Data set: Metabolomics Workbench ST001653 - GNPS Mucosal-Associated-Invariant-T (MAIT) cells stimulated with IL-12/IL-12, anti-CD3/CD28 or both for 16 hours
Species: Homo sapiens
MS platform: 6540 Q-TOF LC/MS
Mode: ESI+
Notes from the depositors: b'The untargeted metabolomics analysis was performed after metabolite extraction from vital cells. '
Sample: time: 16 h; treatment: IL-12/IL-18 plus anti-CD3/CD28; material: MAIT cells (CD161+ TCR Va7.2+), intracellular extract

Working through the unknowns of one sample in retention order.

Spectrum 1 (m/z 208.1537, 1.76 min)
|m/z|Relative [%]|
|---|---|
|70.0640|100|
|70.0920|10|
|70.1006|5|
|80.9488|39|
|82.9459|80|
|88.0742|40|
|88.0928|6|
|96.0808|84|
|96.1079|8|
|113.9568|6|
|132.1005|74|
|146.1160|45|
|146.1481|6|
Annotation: Likely formula C9H21NO4 ([M+H]+, ion C9H22NO4+).

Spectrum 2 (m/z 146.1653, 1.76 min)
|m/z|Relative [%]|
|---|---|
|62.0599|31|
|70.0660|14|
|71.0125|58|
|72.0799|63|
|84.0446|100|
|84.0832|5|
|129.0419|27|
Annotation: Best ion formula, uncertain: C7H20N3+. Some main peaks are unassigned, so the spectrum may be mixed.

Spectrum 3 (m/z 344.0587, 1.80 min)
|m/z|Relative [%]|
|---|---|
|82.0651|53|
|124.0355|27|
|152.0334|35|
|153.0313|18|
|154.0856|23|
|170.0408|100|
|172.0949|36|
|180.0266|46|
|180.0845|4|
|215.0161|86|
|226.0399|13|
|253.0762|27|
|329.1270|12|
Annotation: Losses from the precursor: C5H7NO3 to 215.0161. Small ions: 82.0651 C5H8N+.

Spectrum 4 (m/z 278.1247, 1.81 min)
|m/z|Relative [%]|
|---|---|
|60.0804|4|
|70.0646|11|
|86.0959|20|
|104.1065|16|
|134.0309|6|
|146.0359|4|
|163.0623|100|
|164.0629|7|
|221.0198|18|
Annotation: Likely Queuine, Nc1nc2[nH]cc(CNC3C=CC(O)C3O)c2c(=O)[nH]1 (C12H15N5O3, [M+H]+).
Candidates for C12H15N5O3 [M+H]+, with the chance of each: Queuine, Nc1nc2[nH]cc(CNC3C=CC(O)C3O)c2c(=O)[nH]1 (0.76); none of these (0.24)
Peak formulas, by exact mass: 60.0804 C3H10N+; 70.0646 C4H8N+; 86.0959 C5H12N+; 163.0623 C7H7N4O+

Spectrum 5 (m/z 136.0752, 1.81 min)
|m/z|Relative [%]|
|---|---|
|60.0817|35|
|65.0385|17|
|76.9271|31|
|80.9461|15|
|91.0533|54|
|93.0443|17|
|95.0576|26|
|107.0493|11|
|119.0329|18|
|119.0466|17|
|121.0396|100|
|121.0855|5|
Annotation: Ion formula C8H10NO+; adduct and structure open. May be an in-source fragment. Some main peaks are unassigned, so the spectrum may be mixed.

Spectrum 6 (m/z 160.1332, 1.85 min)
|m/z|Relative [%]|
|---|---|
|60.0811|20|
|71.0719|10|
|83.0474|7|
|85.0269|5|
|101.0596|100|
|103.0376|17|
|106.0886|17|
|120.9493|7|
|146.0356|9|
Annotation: Ion formula C8H18NO2+; adduct and structure open. This scan alone may not settle the call.
Peak formulas, by exact mass: 60.0811 C3H10N+; 101.0596 C5H9O2+

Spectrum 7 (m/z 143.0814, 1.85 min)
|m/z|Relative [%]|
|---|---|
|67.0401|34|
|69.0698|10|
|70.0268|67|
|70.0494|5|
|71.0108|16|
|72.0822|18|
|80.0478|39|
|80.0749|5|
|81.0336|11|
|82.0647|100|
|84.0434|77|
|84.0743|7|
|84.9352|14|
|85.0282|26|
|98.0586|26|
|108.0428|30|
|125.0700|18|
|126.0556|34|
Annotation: Ion formula C6H11N2O2+; adduct and structure open. This scan alone may not settle the call.

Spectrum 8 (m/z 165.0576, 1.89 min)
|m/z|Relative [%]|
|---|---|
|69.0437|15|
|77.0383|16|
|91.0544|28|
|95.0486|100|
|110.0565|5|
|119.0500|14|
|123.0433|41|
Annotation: Unassigned.

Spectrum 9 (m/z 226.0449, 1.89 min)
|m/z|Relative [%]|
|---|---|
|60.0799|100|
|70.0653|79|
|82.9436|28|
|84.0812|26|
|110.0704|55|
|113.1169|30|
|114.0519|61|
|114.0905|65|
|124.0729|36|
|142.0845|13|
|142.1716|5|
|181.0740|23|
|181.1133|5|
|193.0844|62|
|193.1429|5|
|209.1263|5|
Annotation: Unknown.

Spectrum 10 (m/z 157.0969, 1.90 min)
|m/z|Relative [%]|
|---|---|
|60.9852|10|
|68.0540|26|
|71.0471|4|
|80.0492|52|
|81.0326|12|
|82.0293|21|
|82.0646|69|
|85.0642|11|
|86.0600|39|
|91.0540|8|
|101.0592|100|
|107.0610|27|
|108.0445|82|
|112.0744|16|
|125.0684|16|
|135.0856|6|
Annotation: Likely formula C7H12N2O2 ([M+H]+, ion C7H13N2O2+).
Candidates for C7H12N2O2 [M+H]+, with the chance of each: 3-methoxy-1,2,3,4-tetrahydropyridine-4-carboxamide, COC1CNC=CC1C(N)=O (0.05); 3-amino-2-imino-4-methoxycyclohexan-1-one, COC1CCC(=O)C(=N)C1N (0.05); methyl 6-amino-2,3,4,5-tetrahydropyridine-4-carboxylate, COC(=O)C1CCN=C(N)C1 (0.03); none of these (0.87)
Peak formulas, by exact mass: 80.0492 C5H6N+; 81.0326 C5H5O+; 82.0293 C4H4NO+; 82.0646 C5H8N+; 85.0642 C5H9O+; 86.0600 C4H8NO+; 101.0592 C5H9O2+; 107.0610 C6H7N2+; 108.0445 C6H6NO+

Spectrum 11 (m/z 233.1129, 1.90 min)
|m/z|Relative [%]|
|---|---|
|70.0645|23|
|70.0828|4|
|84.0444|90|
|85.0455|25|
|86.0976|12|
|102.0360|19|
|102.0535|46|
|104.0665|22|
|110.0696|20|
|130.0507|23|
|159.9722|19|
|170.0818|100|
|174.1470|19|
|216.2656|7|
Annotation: [M+H]+ of C9H16N2O5; a weak lead is gamma-Glutamyl-2-aminobutyric acid, CCC(NC(=O)CCC(N)C(=O)O)C(=O)O or something close to it.
Candidates for C9H16N2O5 [M+H]+, with the chance of each: gamma-Glutamyl-2-aminobutyric acid, CCC(NC(=O)CCC(N)C(=O)O)C(=O)O (0.18); none of these (0.82)
Peak formulas, by exact mass: 70.0645 C4H8N+; 84.0444 C4H6NO+; 130.0507 C5H8NO3+; 170.0818 C8H12NO3+

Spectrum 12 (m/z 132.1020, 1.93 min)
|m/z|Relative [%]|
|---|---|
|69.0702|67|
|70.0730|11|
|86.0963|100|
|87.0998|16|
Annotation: [M+H]+ of C6H13NO2; a weak lead is Isoleucine, CCC(C)C(N)C(=O)O or something close to it.
Candidates for C6H13NO2 [M+H]+, with the chance of each: Isoleucine, CCC(C)C(N)C(=O)O (0.56); Leucine, CC(C)CC(N)C(=O)O (0.07); none of these (0.37)
Peak formulas, by exact mass: 69.0702 C5H9+; 86.0963 C5H12N+

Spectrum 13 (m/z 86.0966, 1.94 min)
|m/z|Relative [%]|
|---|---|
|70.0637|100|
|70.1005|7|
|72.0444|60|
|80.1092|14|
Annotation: Ion formula C5H12N+; adduct and structure open.

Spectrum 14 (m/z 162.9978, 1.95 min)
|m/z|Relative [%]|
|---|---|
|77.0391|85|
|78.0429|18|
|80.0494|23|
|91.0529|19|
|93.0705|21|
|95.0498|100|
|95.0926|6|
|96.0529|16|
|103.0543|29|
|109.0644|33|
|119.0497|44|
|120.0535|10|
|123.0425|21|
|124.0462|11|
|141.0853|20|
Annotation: No confident match or formula.

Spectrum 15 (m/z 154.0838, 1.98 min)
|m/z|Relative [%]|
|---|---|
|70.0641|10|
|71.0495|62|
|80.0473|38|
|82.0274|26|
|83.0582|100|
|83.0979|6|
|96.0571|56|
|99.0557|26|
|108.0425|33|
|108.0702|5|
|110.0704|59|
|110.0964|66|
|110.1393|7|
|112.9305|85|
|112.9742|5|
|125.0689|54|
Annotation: Best ion formula, uncertain: C6H13NNaO2+. This scan alone may not settle the call.

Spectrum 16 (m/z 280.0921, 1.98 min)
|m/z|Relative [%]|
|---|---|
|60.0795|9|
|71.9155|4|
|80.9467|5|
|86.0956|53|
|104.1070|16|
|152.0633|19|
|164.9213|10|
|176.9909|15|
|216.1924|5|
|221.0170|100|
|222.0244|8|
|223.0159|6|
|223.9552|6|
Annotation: Tentatively Glycero-3-phosphocholine, C[N+](C)(C)CCOP(=O)([O-])OCC(O)CO (C8H20NO6P, [M+Na]+).

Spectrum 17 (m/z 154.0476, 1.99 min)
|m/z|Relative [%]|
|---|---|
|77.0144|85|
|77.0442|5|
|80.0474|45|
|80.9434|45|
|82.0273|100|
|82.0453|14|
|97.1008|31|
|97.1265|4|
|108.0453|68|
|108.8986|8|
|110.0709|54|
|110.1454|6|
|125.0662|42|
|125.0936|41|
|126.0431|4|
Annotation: Losses from the precursor: C2H2O3 to 80.0474.

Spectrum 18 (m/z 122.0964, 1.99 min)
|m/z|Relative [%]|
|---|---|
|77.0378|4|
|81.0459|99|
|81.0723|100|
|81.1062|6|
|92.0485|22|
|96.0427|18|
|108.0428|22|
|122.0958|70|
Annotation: Best ion formula, uncertain: C8H12N+. Some main peaks are unassigned, so the spectrum may be mixed.

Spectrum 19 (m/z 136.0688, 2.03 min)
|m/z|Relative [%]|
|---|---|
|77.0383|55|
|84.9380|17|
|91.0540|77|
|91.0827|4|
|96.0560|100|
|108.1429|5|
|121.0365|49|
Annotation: Unknown.

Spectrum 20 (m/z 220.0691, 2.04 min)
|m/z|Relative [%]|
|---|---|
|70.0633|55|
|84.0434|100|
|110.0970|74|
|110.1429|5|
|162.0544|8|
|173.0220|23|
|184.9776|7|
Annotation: Best ion formula, uncertain: C8H11N3NaO3+. This ion alone may not settle the call.

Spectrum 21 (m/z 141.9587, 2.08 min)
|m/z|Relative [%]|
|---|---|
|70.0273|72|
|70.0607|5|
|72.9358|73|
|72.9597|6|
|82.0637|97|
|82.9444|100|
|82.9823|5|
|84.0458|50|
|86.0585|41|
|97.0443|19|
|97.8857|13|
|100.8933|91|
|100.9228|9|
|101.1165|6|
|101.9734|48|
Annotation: Likely inorganic or metal-containing ion. This scan alone may not settle the call.

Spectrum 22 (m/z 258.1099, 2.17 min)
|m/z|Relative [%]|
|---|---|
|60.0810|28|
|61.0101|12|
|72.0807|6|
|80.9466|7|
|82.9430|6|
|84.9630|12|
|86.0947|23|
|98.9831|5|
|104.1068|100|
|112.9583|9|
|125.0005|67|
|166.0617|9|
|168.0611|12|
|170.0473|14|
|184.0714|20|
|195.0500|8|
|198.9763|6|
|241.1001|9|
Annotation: Ion formula C8H21NO6P+; adduct and structure open. This scan alone may not settle the call.
Peak formulas, by exact mass: 60.0810 C3H10N+; 72.0807 C4H10N+; 104.1068 C5H14NO+; 125.0005 C2H6O4P+

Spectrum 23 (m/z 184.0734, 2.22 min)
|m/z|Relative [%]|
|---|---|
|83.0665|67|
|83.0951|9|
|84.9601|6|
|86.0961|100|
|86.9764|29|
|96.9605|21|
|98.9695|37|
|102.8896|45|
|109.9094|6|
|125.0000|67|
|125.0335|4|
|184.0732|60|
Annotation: Ion formula C5H15NO4P+; adduct and structure open.

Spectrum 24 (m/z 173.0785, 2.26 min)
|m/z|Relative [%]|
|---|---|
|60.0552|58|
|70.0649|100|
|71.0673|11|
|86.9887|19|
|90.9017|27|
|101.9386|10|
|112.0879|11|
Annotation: Likely inorganic or metal-containing ion. This scan alone may not settle the call.

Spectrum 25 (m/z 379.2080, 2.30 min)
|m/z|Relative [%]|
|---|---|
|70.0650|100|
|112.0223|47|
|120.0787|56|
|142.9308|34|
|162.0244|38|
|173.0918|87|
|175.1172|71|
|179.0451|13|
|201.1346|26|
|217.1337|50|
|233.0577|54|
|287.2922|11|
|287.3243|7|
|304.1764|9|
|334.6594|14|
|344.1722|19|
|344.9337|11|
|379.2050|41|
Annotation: Best ion formula, uncertain: C17H27N6O4+.
Candidates for C17H26N6O4 [M+H]+, with the chance of each: Gly-Phe-Arg, NCC(=O)NC(Cc1ccccc1)C(=O)NC(CCCN=C(N)N)C(=O)O (0.20); Phe-Gly-Arg, NC(N)=NCCCC(NC(=O)CNC(=O)C(N)Cc1ccccc1)C(=O)O (0.17); Phe-Arg-Gly, NC(N)=NCCCC(NC(=O)C(N)Cc1ccccc1)C(=O)NCC(=O)O (0.12); Arg-Phe-Gly, NC(N)=NCCCC(N)C(=O)NC(Cc1ccccc1)C(=O)NCC(=O)O (0.06); Arg-Gly-Phe, NC(N)=NCCCC(N)C(=O)NCC(=O)NC(Cc1ccccc1)C(=O)O (0.04); none of these (0.41)
Peak formulas, by exact mass: 70.0650 C4H8N+; 173.0918 C7H13N2O3+; 179.0451 C8H7N2O3+; 201.1346 C8H17N4O2+; 217.1337 C13H17N2O+; 304.1764 C15H22N5O2+; 344.1722 C17H22N5O3+; 379.2050 C17H27N6O4+ precursor
